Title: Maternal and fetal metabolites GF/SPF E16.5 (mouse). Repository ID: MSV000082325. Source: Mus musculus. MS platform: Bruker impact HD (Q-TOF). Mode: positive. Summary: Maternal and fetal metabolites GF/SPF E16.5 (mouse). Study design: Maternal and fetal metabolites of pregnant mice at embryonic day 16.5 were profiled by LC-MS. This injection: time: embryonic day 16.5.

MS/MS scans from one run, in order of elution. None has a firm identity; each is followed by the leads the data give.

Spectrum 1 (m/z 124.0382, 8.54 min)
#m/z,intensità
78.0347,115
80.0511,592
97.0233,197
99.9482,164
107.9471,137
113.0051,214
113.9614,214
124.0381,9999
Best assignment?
The ion is C6H6NO2+. This scan alone may not settle the call.

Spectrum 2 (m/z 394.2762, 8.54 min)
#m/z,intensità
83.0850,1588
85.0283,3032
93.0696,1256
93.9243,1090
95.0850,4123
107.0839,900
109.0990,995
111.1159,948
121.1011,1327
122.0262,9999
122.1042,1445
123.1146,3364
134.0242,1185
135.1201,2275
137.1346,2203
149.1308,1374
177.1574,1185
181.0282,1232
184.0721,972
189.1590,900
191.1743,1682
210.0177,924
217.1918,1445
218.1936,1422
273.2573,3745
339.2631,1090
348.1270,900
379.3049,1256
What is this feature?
Best ion formula, uncertain: C23H40NO2S+. Confidence 0.63.
Fragment ions: 83.0850 C6H11+; 85.0283 C4H5O2+; 93.0696 C7H9+; 95.0850 C7H11+; 107.0839 C8H11+; 109.0990 C8H13+; 111.1159 C8H15+; 121.1011 C9H13+; 122.0262 C3H8NO2S+; 123.1146 C9H15+; 134.0242 C7H4NO2+; 149.1308 C11H17+; 217.1918 C16H25+; 218.1936 C12H28NS+
Structure candidates for C23H39NO2S [M+H]+, most likely first: S-geranylgeranyl-cysteine, CC(C)=CCCC(C)=CCCC(C)=CCCC(C)=CCSCC(N)C(=O)O, p=43%; CC(C)=CCCC(C)=CCCC(C)=CCCC(C)=CCNC(CS)C(=O)O, p=4%; none of these, p=53%

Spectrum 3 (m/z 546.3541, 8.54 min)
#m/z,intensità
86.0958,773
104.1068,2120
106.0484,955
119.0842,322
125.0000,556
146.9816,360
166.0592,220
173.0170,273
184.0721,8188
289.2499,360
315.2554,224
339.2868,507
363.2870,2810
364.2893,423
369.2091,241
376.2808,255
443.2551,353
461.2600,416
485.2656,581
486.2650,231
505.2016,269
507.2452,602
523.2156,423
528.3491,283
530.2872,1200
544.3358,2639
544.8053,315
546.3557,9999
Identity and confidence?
Ion C28H53NO7P+, likely [M+H]+ of C28H52NO7P; structure open. Likely class: Glycerophospholipids. Confidence 0.91.
Fragment ions: 86.0958 C5H12N+; 104.1068 C5H14NO+; 106.0484 C3H8NO3+; 125.0000 C2H6O4P+; 184.0721 C5H15NO4P+; 289.2499 C20H33O+; 339.2868 C21H39O3+; 363.2870 C23H39O3+; 443.2551 C23H40O6P+; 461.2600 C23H42O7P+ (C5H11N lost); 546.3557 C28H53NO7P+ precursor

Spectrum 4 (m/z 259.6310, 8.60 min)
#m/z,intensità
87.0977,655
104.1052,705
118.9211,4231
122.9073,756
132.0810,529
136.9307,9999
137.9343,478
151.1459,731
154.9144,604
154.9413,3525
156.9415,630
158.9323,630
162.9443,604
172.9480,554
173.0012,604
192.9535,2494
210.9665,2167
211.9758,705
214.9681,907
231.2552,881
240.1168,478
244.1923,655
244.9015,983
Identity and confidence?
No formula scored well. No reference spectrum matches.

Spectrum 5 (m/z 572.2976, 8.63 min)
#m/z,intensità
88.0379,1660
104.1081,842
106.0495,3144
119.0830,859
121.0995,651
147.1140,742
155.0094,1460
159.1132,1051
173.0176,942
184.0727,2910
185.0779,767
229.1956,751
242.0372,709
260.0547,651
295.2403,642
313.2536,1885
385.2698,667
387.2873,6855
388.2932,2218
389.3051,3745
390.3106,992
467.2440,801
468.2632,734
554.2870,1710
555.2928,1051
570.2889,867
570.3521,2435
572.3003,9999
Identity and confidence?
Tentatively the lipid LPS 22:5 (C28H46NO9P, [M+H]+). Confidence 0.56.
Fragment ions: 88.0379 C3H6NO2+; 106.0495 C3H8NO3+; 121.0995 C9H13+; 155.0094 C3H8O5P+; 184.0727 C5H15NO4P+; 229.1956 C17H25+; 260.0547 C13H10NO5+; 387.2873 C25H39O3+; 389.3051 C25H41O3+; 467.2440 C28H35O6+; 554.2870 C28H45NO8P+ (H2O lost); 572.3003 C28H47NO9P+ precursor

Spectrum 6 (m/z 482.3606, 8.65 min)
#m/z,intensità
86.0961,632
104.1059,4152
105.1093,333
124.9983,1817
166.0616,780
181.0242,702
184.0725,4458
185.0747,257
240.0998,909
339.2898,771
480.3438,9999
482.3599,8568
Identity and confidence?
Likely the lipid LPC O-16:0 (C24H52NO6P, [M+H]+). Confidence 0.74.
Fragment ions: 86.0961 C5H12N+; 104.1059 C5H14NO+; 124.9983 C2H6O4P+; 166.0616 C5H13NO3P+; 181.0242 C5H10O5P+; 184.0725 C5H15NO4P+; 339.2898 C21H39O3+; 482.3599 C24H53NO6P+ precursor

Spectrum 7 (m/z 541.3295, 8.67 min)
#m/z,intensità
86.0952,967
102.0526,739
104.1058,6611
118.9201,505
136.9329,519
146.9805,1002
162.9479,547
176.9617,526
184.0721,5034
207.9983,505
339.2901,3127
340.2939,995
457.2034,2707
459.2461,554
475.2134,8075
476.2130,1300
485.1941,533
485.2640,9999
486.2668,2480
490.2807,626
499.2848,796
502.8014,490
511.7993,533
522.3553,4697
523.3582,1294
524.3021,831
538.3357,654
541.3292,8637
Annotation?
Precursor loses C4H8 to 485.2640. Fragments with one fitting formula: 104.1058 C5H14NO+, 86.0952 C5H12N+. Possible markers: 104.1058 (choline). No formula scored well. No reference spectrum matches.

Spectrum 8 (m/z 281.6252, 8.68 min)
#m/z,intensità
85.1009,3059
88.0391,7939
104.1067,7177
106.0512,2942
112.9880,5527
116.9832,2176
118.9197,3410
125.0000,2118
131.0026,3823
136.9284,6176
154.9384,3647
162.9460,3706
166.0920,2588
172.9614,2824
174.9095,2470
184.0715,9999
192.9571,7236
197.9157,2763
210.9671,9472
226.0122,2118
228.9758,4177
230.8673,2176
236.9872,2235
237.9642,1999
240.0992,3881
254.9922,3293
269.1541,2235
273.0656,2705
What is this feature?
No formula scored well. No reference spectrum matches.

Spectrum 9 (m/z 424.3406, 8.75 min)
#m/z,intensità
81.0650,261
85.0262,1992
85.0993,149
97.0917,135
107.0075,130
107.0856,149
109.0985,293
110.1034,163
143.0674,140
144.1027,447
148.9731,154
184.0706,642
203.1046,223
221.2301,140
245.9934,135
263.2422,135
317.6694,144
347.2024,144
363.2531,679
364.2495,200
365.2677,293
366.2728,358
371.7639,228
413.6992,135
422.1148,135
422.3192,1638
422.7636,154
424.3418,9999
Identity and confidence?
Precursor loses C3H9N to 365.2677. Fragments with one fitting formula: 107.0856 C8H11+, 85.0993 C6H13+. No formula scored well. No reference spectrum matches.

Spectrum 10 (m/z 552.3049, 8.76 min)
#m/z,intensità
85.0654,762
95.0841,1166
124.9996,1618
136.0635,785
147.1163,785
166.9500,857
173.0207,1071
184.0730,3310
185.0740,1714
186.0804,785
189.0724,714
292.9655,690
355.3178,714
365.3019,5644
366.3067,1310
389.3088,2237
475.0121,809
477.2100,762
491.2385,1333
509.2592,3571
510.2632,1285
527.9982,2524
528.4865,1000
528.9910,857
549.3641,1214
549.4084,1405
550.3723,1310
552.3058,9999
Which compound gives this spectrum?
The ion is C27H48NNaO7P+. This ion alone may not settle the call.

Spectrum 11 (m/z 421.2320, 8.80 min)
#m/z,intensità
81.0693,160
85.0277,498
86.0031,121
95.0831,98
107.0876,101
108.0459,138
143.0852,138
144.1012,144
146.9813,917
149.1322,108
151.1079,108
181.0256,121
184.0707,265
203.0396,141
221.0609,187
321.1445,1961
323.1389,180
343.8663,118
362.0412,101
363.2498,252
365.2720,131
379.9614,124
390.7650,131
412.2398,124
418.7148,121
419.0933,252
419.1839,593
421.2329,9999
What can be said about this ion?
[M+Na]+ of C18H39O7P; best candidate, uncertain: Tri(butoxyethyl)phosphate, CCCCOCCOP(=O)(OCCOCCCC)OCCOCCCC. Likely class: Organic phosphoric acids and derivatives. Confidence 0.58.
Fragment ions: 81.0693 C6H9+; 85.0277 C4H5O2+; 143.0852 C11H11+; 146.9813 C2H5NaO4P+; 149.1322 C11H17+; 151.1079 C8H16NaO+; 321.1445 C12H27NaO6P+; 421.2329 C18H39NaO7P+ precursor
Structure candidates for C18H39O7P [M+Na]+, most likely first: Tri(butoxyethyl)phosphate, CCCCOCCOP(=O)(OCCOCCCC)OCCOCCCC, p=61%; none of these, p=39%

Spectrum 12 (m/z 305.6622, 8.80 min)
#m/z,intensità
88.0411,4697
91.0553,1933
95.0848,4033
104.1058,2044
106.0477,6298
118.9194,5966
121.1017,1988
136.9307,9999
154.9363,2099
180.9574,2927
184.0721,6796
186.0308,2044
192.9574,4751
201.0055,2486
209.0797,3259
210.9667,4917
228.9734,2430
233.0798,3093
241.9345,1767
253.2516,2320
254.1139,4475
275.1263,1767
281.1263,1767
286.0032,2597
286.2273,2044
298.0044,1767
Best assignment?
Fragments with one fitting formula: 104.1058 C5H14NO+, 95.0848 C7H11+. Possible markers: 104.1058 (choline). No formula scored well. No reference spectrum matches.

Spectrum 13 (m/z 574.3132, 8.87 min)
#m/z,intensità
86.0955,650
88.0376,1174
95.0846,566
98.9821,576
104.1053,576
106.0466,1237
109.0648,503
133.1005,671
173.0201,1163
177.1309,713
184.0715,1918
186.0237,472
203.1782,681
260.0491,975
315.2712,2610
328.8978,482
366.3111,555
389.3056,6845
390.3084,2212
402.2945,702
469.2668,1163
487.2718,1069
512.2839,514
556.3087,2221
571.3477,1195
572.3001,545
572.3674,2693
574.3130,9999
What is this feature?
Tentatively the lipid LPS 22:4 (C28H48NO9P, [M+H]+).

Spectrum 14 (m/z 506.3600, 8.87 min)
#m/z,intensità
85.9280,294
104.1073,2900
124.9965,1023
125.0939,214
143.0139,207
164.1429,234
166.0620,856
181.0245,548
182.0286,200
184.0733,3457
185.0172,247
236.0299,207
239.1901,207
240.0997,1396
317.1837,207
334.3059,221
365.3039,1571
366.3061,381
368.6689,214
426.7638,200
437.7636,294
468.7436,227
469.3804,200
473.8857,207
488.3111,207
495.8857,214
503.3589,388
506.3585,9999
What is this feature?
Ion C26H53NO6P+, likely [M+H]+ of C26H52NO6P; structure open. Likely class: Glycerophospholipids. Confidence 0.86.
Fragment ions: 104.1073 C5H14NO+; 125.0939 C8H13O+; 164.1429 C11H18N+; 166.0620 C5H13NO3P+; 181.0245 C5H10O5P+; 317.1837 C16H30O4P+; 334.3059 C22H40NO+; 365.3039 C23H41O3+; 506.3585 C26H53NO6P+ precursor

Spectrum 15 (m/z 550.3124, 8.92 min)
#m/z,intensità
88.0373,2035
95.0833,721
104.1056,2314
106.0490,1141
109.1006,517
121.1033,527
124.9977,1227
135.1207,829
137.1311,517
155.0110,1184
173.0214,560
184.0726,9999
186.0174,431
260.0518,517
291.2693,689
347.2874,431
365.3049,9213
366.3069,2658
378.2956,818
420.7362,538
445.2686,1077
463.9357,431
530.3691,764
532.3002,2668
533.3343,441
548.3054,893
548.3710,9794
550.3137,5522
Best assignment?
Tentatively the lipid LPS 20:2 (C26H48NO9P, [M+H]+). Confidence 0.58.
Fragment ions: 88.0373 C3H6NO2+; 104.1056 C5H14NO+; 106.0490 C3H8NO3+; 109.1006 C8H13+; 124.9977 C2H6O4P+; 137.1311 C10H17+; 184.0726 C5H15NO4P+; 365.3049 C23H41O3+; 378.2956 C23H40NO3+; 445.2686 C23H42O6P+; 532.3002 C26H47NO8P+ (H2O lost); 550.3137 C26H49NO9P+ precursor

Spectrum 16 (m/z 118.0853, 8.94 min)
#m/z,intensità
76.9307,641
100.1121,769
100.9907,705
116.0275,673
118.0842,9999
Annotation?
Best ion formula, uncertain: C5H12NO2+.

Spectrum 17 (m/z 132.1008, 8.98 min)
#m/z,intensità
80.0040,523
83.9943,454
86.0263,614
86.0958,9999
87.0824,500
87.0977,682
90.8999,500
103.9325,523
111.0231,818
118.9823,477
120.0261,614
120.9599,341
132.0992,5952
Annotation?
Precursor loses CH2O2 to 86.0958. Fragments with one fitting formula: 86.0958 C5H12N+. Possible markers: 86.0958 (leucine or isoleucine immonium). Candidate ion formulas, none certain: C6H14NO2+ (28% of fragment height). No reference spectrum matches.

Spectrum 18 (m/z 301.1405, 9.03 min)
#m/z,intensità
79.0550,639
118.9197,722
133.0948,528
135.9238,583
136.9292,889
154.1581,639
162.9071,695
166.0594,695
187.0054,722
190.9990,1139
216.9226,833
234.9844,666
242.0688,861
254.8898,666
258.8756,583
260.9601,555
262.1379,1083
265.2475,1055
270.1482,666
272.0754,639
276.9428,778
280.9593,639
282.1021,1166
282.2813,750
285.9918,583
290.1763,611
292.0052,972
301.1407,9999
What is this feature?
Best ion formula, uncertain: C18H21O4+. Possibly formed in the source.

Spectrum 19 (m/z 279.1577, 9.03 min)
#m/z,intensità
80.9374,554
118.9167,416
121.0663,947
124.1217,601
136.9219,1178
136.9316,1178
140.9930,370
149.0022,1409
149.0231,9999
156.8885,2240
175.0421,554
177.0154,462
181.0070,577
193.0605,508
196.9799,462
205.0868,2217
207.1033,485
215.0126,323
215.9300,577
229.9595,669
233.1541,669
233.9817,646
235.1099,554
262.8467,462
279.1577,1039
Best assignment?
Tentatively Dibutyl phthalate, CCCCOC(=O)c1ccccc1C(=O)OCCCC or a related isomer (C16H22O4, [M+H]+). Likely class: Benzene and substituted derivatives. Confidence 0.60.
Fragment ions: 149.0231 C8H5O3+; 233.1541 C15H21O2+ (CH2O2 lost); 279.1577 C16H23O4+ precursor
Structure candidates for C16H22O4 [M+H]+, most likely first: Dibutyl phthalate, CCCCOC(=O)c1ccccc1C(=O)OCCCC, p=39%; Butyl isobutyl phthalate, CCCCOC(=O)c1ccccc1C(=O)OCC(C)C, p=9%; none of these, p=52%
